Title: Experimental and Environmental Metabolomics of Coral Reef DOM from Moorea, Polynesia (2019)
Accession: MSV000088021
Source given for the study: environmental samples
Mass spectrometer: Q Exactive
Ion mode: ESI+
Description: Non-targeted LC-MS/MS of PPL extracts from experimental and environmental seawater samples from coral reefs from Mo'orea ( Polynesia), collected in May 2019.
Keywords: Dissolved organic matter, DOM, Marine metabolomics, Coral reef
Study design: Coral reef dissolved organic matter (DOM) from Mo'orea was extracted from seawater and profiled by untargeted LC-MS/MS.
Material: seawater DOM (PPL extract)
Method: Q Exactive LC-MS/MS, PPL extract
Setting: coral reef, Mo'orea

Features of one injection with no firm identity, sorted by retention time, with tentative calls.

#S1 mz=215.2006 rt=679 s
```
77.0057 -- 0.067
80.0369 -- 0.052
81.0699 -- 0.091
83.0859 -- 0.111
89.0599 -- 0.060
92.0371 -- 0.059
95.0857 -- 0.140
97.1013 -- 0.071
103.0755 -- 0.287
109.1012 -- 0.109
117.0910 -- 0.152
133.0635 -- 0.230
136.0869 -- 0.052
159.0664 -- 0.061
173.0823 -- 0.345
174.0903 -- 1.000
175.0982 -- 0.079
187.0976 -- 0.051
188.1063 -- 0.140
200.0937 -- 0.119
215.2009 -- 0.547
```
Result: Likely formula C13H26O2 ([M+H]+, ion C13H27O2+).

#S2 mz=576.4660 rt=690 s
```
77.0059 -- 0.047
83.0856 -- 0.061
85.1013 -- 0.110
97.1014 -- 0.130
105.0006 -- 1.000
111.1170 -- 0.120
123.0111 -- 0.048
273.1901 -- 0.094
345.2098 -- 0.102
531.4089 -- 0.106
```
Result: Likely formula C32H62O5S ([M+NH4]+, ion C32H66NO5S+). Likely class: Carboxylic acids and derivatives. (p = 0.79).
Structure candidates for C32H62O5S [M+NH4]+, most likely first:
  0.19 CCCCCCCCCCCCCCOC(=O)CCS(=O)CCC(=O)OCCCCCCCCCCCC (in silico)
  0.81 none of these
Peak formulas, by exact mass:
  531.4089 C30H59O5S+ (loss of C2H7N)
  123.0111 C3H7O3S+
  111.1170 C8H15+
  105.0006 C3H5O2S+
  97.1014 C7H13+
  85.1013 C6H13+
  83.0856 C6H11+
  77.0059 C2H5OS+

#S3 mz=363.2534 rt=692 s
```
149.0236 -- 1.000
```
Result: [M+H]+ of C22H34O4; a weak lead is Diheptyl phthalate, CCCCCCCOC(=O)c1ccccc1C(=O)OCCCCCCC or something close to it. Likely class: Benzene and substituted derivatives. (p = 0.53).
Structure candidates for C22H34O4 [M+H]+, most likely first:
  0.12 bis(2,4-dimethylpentan-3-yl) benzene-1,2-dicarboxylate, CC(C)C(OC(=O)c1ccccc1C(=O)OC(C(C)C)C(C)C)C(C)C
  0.08 Diheptyl phthalate, CCCCCCCOC(=O)c1ccccc1C(=O)OCCCCCCC
  0.07 Diisoheptyl phthalate, CC(C)CCCCOC(=O)c1ccccc1C(=O)OCCCCC(C)C
  0.03 bis(2-ethylpentyl) benzene-1,2-dicarboxylate, CCCC(CC)COC(=O)c1ccccc1C(=O)OCC(CC)CCC
  0.70 none of these
Peak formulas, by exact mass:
  149.0236 C8H5O3+

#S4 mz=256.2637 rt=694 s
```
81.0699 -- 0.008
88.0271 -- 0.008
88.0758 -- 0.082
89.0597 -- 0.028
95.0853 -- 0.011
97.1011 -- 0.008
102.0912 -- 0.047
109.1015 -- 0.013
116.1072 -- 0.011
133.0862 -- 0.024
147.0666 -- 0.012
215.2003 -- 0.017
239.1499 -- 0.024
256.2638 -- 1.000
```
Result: [M+H]+ of C16H33NO; a weak lead is Palmitamide, CCCCCCCCCCCCCCCC(N)=O or something close to it. (p = 0.68).
Structure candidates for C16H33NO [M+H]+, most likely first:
  0.68 Palmitamide, CCCCCCCCCCCCCCCC(N)=O
  0.32 none of these
Peak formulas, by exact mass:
  256.2638 C16H34NO+ (precursor)
  116.1072 C6H14NO+ (loss of C10H20)
  109.1015 C8H13+ (loss of C8H21NO)
  102.0912 C5H12NO+ (loss of C11H22)
  97.1011 C7H13+ (loss of C9H21NO)
  95.0853 C7H11+ (loss of C9H23NO)
  88.0758 C4H10NO+ (loss of C12H24)
  81.0699 C6H9+ (loss of C10H25NO)

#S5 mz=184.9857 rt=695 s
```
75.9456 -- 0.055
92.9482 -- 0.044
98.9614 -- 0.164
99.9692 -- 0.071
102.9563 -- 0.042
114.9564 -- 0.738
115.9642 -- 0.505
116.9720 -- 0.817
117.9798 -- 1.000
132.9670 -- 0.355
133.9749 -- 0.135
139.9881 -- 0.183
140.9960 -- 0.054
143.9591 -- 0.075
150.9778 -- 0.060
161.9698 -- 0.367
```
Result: Reads as inorganic or metal-containing ion. (p = 0.80)

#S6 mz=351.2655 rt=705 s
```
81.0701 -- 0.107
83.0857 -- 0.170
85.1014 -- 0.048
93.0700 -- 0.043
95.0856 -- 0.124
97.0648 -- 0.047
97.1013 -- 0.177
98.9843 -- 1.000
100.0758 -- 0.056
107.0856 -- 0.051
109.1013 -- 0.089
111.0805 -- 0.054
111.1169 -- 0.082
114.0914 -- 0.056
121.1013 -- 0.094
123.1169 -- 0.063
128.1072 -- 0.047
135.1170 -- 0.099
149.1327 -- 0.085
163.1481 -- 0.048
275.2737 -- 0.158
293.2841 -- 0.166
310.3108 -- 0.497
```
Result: Fragments with one fitting formula: 149.1327 C11H17+, 135.1170 C10H15+, 123.1169 C9H15+, 121.1013 C9H13+, 114.0914 C6H12NO+, 111.1169 C8H15+, 111.0805 C7H11O+, 109.1013 C8H13+, 107.0856 C8H11+, 100.0758 C5H10NO+, 97.1013 C7H13+, 95.0856 C7H11+, 83.0857 C6H11+, 81.0701 C6H9+.

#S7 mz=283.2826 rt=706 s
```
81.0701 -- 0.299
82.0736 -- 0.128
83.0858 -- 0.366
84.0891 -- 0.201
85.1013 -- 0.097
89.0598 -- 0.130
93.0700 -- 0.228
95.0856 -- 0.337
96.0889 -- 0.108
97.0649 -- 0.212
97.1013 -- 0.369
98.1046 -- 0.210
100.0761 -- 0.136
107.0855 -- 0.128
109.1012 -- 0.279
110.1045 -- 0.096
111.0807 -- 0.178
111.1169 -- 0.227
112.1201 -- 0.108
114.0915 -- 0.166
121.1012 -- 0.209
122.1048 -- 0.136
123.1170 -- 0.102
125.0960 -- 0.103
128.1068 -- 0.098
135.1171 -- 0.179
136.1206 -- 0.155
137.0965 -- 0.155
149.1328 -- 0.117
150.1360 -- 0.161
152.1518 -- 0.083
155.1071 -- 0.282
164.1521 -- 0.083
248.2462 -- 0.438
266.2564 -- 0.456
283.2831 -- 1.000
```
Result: Ion formula C18H36NO+; adduct and structure open. What was isolated is the M+1 isotope of that ion. (p = 0.98)

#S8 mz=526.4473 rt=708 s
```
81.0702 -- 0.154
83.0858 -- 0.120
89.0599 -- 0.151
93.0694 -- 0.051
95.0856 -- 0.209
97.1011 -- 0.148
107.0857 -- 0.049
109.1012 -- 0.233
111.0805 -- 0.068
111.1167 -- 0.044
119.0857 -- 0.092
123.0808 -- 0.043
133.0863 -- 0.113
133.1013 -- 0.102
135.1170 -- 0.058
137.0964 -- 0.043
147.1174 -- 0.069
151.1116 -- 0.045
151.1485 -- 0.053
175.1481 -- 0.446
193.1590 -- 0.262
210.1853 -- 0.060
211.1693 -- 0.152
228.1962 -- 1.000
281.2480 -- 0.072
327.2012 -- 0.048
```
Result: Fragments with one fitting formula: 151.1485 C11H19+, 147.1174 C11H15+, 135.1170 C10H15+, 133.1013 C10H13+, 133.0863 C6H13O3+, 119.0857 C9H11+, 111.0805 C7H11O+, 109.1012 C8H13+, 97.1011 C7H13+, 95.0856 C7H11+, 93.0694 C7H9+, 89.0599 C4H9O2+, 83.0858 C6H11+, 81.0702 C6H9+.

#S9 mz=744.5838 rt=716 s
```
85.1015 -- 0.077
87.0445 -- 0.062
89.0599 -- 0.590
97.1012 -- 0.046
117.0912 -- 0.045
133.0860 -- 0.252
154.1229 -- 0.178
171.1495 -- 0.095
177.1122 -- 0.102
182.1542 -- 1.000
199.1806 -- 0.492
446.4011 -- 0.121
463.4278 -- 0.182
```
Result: Ion formula C38H82NO12+; adduct and structure open. A better scan would help confirm this. (p = 0.92).
Peak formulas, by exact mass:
  182.1542 C11H20NO+
  177.1122 C8H17O4+
  154.1229 C9H16NO+
  133.0860 C6H13O3+
  117.0912 C6H13O2+
  97.1012 C7H13+
  89.0599 C4H9O2+
  87.0445 C4H7O2+
  85.1015 C6H13+

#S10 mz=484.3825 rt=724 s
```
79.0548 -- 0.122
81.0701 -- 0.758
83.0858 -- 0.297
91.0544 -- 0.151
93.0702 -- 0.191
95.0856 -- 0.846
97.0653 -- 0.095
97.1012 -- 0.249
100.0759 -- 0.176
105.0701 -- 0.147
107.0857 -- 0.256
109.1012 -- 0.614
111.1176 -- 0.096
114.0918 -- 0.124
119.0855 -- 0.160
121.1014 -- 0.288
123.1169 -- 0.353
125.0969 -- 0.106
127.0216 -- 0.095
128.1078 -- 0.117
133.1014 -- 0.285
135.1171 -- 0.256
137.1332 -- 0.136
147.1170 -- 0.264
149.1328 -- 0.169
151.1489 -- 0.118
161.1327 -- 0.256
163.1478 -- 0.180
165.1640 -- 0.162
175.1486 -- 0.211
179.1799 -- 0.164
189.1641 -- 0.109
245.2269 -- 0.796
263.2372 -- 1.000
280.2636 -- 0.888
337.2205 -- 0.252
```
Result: Formula candidates: C28H54NO3S+ (score 0.52, explains 96%). If right, neutral C28H53NO3S, [M+H]+. Assuming C28H54NO3S+: assigned ions: 280.2636 C18H34NO+, 263.2372 C18H31O+, 245.2269 C18H29+, 189.1641 C14H21+, 179.1799 C13H23+, 175.1486 C13H19+, 165.1640 C12H21+, 163.1478 C12H19+, 161.1327 C12H17+, 151.1489 C11H19+, 149.1328 C11H17+, 147.1170 C11H15+, 137.1332 C10H17+, 135.1171 C10H15+, 133.1014 C10H13+, 128.1078 C7H14NO+, 127.0216 C6H7OS+, 125.0969 C8H13O+, 123.1169 C9H15+, 121.1014 C9H13+, 119.0855 C9H11+, 114.0918 C6H12NO+, 111.1176 C8H15+, 109.1012 C8H13+, 107.0857 C8H11+, 105.0701 C8H9+, 100.0759 C5H10NO+, 97.1012 C7H13+, 97.0653 C6H9O+, 95.0856 C7H11+, 93.0702 C7H9+, 91.0544 C7H7+, 83.0858 C6H11+, 81.0701 C6H9+, 79.0548 C6H7+.

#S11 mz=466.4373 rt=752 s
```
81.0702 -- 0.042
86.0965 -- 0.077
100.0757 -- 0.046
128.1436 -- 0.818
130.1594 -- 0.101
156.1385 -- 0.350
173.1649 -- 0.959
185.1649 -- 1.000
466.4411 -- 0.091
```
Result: Formula candidates: C28H56N3O2+ (score 0.80, explains 90%). If right, neutral C28H55N3O2, [M+H]+. Assuming C28H56N3O2+: peaks explained: 185.1649 C10H21N2O+, 173.1649 C9H21N2O+, 156.1385 C9H18NO+, 130.1594 C8H20N+, 128.1436 C8H18N+, 100.0757 C5H10NO+, 86.0965 C5H12N+, 81.0702 C6H9+.

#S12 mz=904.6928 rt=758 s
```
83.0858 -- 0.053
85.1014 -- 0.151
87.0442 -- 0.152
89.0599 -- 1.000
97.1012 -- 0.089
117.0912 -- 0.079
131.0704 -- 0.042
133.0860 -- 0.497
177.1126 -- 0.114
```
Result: Likely formula C46H94O15 ([M+NH4]+, ion C46H98NO15+). (p = 0.88).
Structure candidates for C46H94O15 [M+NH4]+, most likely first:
  0.48 CCCCCCCCCCCCCCCCCCOCCOCCOCCOCCOCCOCCOCCOCCOCCOCCOCCOCCOCCOCCO
  0.52 none of these
Peak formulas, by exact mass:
  177.1126 C8H17O4+
  133.0860 C6H13O3+
  131.0704 C6H11O3+
  117.0912 C6H13O2+
  97.1012 C7H13+
  89.0599 C4H9O2+
  87.0442 C4H7O2+
  85.1014 C6H13+
  83.0858 C6H11+

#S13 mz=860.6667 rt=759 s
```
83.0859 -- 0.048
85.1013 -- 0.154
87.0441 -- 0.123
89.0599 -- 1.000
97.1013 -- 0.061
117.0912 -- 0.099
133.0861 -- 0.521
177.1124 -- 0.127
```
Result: [M+NH4]+ of C44H90O14; a weak lead is CCCCCCCCCCCCCCCCCCOCCOCCOCCOCCOCCOCCOCCOCCOCCOCCOCCOCCOCCO or something close to it. (p = 0.60).
Structure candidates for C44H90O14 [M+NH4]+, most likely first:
  0.60 CCCCCCCCCCCCCCCCCCOCCOCCOCCOCCOCCOCCOCCOCCOCCOCCOCCOCCOCCO
  0.40 none of these
Peak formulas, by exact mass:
  177.1124 C8H17O4+
  133.0861 C6H13O3+
  117.0912 C6H13O2+
  97.1013 C7H13+
  89.0599 C4H9O2+
  87.0441 C4H7O2+
  85.1013 C6H13+
  83.0859 C6H11+

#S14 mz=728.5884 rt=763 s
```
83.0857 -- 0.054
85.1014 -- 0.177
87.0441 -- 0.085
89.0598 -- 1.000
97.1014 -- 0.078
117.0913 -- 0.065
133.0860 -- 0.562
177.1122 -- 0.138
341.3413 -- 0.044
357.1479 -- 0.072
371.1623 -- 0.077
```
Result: [M+NH4]+ of C38H78O11; a weak lead is CCCCCCCCCCCCCCCCCCOCCOCCOCCOCCOCCOCCOCCOCCOCCOCCO or something close to it. (p = 0.52).
Structure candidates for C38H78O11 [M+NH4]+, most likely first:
  0.52 CCCCCCCCCCCCCCCCCCOCCOCCOCCOCCOCCOCCOCCOCCOCCOCCO
  0.48 none of these
Peak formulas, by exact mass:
  341.3413 C22H45O2+
  117.0913 C6H13O2+
  97.1014 C7H13+
  87.0441 C4H7O2+
  85.1014 C6H13+
  83.0857 C6H11+

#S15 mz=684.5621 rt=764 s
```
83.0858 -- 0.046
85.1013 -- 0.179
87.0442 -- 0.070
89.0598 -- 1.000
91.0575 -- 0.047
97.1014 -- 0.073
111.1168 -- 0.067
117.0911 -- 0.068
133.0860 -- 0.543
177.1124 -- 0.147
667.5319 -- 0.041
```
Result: [M+NH4]+ of C36H74O10; probably CCCCCCCCCCCCCCCCCCOCCOCCOCCOCCOCCOCCOCCOCCOCCO or a near isomer. (p = 0.72).
Structure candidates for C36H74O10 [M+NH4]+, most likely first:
  0.72 CCCCCCCCCCCCCCCCCCOCCOCCOCCOCCOCCOCCOCCOCCOCCO
  0.28 none of these
Peak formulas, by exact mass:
  117.0911 C6H13O2+
  111.1168 C8H15+
  97.1014 C7H13+
  87.0442 C4H7O2+
  85.1013 C6H13+
  83.0858 C6H11+
